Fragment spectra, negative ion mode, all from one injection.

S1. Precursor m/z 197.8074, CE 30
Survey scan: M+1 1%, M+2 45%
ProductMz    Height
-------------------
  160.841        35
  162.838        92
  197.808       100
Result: Reads as inorganic or metal-containing ion. A better scan would help confirm this. Retention 107 s.

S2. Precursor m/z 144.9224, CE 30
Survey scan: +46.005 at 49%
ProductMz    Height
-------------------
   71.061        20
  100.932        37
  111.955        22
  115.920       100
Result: Reads as inorganic or metal-containing ion. Retention 114 s.

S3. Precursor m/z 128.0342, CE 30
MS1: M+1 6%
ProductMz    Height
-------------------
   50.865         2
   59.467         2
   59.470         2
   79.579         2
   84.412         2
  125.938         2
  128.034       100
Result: Tentative composition C5H6NO3-. A better scan would help confirm this. Retention 112 s.

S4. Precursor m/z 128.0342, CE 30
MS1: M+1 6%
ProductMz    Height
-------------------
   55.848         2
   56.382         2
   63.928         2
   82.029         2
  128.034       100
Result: The ion is C5H6NO3-. A better scan would help confirm this. Retention 109 s.

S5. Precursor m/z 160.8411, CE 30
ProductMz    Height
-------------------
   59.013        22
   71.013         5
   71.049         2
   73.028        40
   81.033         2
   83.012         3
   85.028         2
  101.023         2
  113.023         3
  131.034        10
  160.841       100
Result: Not annotated. The spectrum may be mixed. Retention 112 s.

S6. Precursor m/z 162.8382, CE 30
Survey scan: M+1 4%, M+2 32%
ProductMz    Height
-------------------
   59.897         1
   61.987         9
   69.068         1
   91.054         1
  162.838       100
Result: Reads as inorganic or metal-containing ion. Retention 113 s.

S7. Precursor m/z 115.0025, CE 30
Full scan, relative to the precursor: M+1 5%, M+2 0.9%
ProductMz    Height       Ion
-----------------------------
   56.581         9
   66.274        10
   67.217        10
   71.013       100 C3H3O2- (loss of CO2)
  115.002        18 precursor
Result: Tentatively Fumaric acid, O=C(O)C=CC(=O)O (C4H4O4, [M-H]-). A better scan would help confirm this. Retention 111 s.
Structure candidates for C4H4O4 [M-H]-, most likely first: Fumaric acid, O=C(O)C=CC(=O)O, p=62%; not listed, p=38%

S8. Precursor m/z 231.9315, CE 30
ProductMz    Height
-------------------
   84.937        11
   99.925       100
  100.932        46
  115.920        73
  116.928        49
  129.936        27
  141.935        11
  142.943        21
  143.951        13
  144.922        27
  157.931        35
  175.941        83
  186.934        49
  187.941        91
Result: Reads as inorganic or metal-containing ion. Retention 109 s.

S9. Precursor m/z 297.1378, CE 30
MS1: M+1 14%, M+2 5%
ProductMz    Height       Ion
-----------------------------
   74.283         1
   96.959        21   HO4S-
  297.138       100 precursor
Result: Tentative composition C12H25O6S-. A better scan would help confirm this. Retention 107 s.

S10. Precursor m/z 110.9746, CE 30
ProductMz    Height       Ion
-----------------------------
   55.018         1
   79.956        19
   80.964         3 HO3S- (loss of CH2O)
   83.013         9
   95.933         9
   95.951         4
  110.975       100 precursor
Result: Likely Methyl bisulfate, COS(=O)(=O)O (CH4O4S, [M-H]-). Likely class: Organic sulfuric acids and derivatives. The spectrum may be mixed. Retention 113 s.
Structure candidates for CH4O4S [M-H]-, most likely first: Methyl bisulfate, COS(=O)(=O)O, p=78%; not listed, p=22%

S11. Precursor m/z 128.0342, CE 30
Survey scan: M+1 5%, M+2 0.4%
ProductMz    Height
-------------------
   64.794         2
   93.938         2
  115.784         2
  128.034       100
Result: Tentative composition C5H6NO3-. A better scan would help confirm this. Retention 105 s.

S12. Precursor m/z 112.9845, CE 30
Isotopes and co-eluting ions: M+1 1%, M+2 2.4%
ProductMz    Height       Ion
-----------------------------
   50.950        25
   68.995       100 CF3- (loss of CO2)
  109.190        31
Result: Likely Trifluoroacetic acid, O=C(O)C(F)(F)F (C2HF3O2, [M-H]-). Likely class: Carboxylic acids and derivatives. A better scan would help confirm this. Retention 106 s.
Structure candidates for C2HF3O2 [M-H]-, most likely first: Trifluoroacetic acid, O=C(O)C(F)(F)F, p=77%; not listed, p=23%

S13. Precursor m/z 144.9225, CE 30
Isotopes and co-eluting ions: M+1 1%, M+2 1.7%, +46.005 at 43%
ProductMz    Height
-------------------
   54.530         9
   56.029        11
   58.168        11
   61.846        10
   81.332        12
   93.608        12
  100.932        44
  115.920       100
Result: Reads as inorganic or metal-containing ion. A better scan would help confirm this. Retention 108 s.

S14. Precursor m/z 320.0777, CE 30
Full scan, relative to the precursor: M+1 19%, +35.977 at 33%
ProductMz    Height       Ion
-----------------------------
  132.045        14 C8H6NO-
  144.044        10 C9H6NO-
  146.060        12 C9H8NO-
  158.060        12 C10H8NO-
  160.076        12 C10H10NO-
  172.040        15 C10H6NO2-
  174.055        21 C10H8NO2-
  184.040        72 C11H6NO2-
  186.056         5 C11H8NO2-
  188.071        21 C11H10NO2-
  202.050       100 C11H8NO3-
  204.067         5
  216.066         9 C12H10NO3-
  260.056        52
Result: Tentative composition C15H14NO7-. Retention 107 s.

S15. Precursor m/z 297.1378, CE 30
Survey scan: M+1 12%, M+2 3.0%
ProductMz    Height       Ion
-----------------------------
   96.959        24   HO4S-
  297.137       100 precursor
Result: Likely formula C12H26O6S ([M-H]-, ion C12H25O6S-). Retention 111 s.

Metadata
Sample origin: Arabidopsis thaliana
Mass spectrometer: Thermo Q Exactive HF hybrid Orbitrap
Run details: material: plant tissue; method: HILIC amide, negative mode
Dataset: Arabidopsis Nit1 knockout metabolomics
Repository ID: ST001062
